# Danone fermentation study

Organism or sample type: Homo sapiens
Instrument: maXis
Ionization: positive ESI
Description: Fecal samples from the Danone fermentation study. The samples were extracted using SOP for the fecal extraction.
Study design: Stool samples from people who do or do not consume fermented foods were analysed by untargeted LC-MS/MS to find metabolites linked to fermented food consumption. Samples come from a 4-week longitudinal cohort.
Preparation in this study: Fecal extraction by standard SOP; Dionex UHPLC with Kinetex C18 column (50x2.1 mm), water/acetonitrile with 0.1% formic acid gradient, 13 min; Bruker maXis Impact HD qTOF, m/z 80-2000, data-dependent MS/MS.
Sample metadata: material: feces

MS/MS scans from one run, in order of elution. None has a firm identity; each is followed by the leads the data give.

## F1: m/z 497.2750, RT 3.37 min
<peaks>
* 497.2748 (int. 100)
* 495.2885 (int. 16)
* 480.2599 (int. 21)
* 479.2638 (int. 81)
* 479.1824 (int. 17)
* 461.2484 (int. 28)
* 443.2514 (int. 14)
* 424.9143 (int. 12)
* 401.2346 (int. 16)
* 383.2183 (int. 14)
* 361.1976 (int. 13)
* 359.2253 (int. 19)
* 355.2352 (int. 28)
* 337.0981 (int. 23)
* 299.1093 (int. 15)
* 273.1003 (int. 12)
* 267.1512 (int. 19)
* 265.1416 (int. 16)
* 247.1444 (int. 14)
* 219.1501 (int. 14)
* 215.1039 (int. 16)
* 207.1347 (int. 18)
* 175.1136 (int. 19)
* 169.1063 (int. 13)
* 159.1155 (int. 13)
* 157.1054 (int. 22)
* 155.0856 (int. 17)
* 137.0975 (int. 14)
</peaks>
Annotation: Precursor loses H2O to 479.2638. By mass alone: 159.1155 C12H15+, 155.0856 C12H11+. No confident formula. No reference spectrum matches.

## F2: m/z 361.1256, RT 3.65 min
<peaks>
* 361.1269 (int. 11) "precursor"
* 359.1289 (int. 4)
* 341.1595 (int. 4)
* 329.0994 (int. 11) "C18H17O6+ (CH4O lost)"
* 327.1981 (int. 4)
* 320.1301 (int. 6)
* 307.1840 (int. 8)
* 303.1134 (int. 10)
* 284.0647 (int. 4)
* 265.1166 (int. 4)
* 255.1929 (int. 4)
* 247.0817 (int. 8) "C10H15O7+"
* 245.0329 (int. 4)
* 241.0862 (int. 4) "C15H13O3+"
* 232.0747 (int. 4)
* 210.0655 (int. 4)
* 197.1166 (int. 4)
* 188.1382 (int. 6)
* 185.0473 (int. 5)
* 181.0647 (int. 6) "C13H9O+"
* 179.0693 (int. 5) "C10H11O3+"
* 164.0742 (int. 8)
* 163.1084 (int. 5)
* 163.0751 (int. 100) "C10H11O2+"
* 163.0434 (int. 4)
* 153.0814 (int. 4)
* 123.1156 (int. 4)
* 105.0327 (int. 17) "C7H5O+"
</peaks>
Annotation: Best ion formula, uncertain: C19H21O7+. This scan alone may not settle the call.

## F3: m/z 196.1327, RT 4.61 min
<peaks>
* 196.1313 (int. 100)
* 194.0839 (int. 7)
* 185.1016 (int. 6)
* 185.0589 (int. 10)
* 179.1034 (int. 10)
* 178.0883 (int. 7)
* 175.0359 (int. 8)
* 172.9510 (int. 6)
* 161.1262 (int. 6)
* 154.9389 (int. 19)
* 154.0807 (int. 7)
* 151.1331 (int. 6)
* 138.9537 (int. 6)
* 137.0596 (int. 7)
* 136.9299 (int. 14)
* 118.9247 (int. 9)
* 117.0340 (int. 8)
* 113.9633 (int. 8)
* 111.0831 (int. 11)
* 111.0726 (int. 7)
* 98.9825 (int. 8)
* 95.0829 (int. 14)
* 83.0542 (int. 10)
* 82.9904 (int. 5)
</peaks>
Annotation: Best ion formula, uncertain: C11H18NO2+.

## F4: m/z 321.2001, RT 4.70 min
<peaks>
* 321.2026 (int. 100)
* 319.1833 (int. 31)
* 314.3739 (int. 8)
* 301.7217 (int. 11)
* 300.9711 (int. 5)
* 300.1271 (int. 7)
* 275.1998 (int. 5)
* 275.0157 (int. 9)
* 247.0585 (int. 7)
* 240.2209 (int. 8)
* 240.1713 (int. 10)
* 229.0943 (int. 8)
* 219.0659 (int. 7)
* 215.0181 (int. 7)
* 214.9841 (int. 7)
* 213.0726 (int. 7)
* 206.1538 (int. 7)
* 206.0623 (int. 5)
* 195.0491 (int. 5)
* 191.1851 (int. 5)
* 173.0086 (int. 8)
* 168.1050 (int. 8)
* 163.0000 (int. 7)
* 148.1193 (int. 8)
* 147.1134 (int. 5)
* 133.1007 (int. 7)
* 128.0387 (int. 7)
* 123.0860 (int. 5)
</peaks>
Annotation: By mass alone: 133.1007 C10H13+. No confident formula. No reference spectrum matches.

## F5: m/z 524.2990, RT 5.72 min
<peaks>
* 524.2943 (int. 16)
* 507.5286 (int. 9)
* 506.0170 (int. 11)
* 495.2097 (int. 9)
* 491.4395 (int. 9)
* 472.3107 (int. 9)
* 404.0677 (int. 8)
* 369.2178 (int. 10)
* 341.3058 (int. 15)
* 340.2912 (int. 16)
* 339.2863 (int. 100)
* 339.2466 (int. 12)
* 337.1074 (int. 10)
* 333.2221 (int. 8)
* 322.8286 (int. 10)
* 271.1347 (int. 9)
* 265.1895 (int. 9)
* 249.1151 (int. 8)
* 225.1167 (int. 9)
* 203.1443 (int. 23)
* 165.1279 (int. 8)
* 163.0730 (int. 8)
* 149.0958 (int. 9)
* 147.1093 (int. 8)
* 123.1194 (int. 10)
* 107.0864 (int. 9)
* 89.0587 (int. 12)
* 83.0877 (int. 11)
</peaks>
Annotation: Ion formula C24H47NO9P+; adduct and structure open. This scan alone may not settle the call.

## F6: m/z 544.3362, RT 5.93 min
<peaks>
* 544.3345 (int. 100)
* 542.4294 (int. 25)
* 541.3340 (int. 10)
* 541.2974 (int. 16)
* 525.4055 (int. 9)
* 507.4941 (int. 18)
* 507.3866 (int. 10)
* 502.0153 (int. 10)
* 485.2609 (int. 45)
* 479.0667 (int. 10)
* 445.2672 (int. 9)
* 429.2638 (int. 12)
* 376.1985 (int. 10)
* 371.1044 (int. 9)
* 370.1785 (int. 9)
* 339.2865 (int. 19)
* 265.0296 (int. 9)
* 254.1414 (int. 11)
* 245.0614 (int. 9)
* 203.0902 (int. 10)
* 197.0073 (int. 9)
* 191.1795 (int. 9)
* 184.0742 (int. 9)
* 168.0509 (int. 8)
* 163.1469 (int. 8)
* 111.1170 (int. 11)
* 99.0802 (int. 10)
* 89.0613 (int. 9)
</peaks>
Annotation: Best ion formula, uncertain: C26H52NNaO7P+.

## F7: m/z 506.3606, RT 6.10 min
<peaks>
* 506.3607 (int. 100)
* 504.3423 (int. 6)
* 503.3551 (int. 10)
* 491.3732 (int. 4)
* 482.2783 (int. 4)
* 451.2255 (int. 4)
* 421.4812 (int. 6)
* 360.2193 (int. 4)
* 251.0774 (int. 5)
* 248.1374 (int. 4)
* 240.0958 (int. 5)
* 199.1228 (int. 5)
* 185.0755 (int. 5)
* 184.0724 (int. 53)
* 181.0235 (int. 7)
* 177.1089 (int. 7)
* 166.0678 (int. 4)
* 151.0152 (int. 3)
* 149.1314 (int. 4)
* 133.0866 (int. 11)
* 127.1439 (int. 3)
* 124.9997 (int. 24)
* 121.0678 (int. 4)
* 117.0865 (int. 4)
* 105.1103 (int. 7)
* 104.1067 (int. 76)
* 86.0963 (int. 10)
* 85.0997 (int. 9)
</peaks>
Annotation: By mass alone: 104.1067 C5H14NO+, 86.0963 C5H12N+. Commonly read as 104.1067 (choline), though other structures fit. No confident formula. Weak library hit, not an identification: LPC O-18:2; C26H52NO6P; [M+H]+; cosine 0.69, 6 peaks.

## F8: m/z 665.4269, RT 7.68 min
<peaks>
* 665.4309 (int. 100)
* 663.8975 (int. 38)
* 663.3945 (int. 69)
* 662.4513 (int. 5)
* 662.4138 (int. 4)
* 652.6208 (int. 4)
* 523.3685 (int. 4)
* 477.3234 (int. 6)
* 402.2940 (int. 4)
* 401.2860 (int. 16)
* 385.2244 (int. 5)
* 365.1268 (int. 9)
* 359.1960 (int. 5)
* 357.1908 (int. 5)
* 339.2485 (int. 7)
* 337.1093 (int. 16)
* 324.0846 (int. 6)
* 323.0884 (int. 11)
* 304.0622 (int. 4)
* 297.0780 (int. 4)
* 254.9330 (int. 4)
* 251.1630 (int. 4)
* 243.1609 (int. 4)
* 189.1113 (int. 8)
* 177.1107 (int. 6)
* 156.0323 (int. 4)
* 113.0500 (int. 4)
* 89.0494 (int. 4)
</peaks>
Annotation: No confident formula. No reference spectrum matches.

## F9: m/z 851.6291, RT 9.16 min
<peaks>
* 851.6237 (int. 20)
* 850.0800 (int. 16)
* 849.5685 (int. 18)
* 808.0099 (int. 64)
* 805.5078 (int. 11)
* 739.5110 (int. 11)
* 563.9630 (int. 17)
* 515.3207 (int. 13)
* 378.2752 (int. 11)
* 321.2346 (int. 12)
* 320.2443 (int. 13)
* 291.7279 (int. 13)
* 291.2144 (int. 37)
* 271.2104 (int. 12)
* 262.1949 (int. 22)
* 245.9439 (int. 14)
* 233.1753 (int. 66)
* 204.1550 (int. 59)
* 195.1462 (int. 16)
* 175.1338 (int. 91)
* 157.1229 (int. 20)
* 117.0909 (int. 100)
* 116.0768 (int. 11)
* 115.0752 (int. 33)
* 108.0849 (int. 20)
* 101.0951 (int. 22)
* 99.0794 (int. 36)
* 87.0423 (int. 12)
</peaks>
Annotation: By mass alone: 117.0909 C6H13O2+, 115.0752 C6H11O2+. No confident formula. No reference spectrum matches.

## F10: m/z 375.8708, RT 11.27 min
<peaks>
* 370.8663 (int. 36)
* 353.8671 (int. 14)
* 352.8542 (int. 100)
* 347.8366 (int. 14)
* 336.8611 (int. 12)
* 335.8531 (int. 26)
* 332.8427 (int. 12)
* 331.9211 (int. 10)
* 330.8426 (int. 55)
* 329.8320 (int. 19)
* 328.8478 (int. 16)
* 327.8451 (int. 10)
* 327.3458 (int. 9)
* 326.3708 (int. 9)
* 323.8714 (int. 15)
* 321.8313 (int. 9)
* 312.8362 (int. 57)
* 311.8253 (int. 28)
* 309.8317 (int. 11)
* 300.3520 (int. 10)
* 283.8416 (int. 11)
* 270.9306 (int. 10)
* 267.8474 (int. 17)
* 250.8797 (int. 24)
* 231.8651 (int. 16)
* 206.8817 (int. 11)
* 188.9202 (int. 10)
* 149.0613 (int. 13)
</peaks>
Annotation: Reads as inorganic or metal-containing ion.
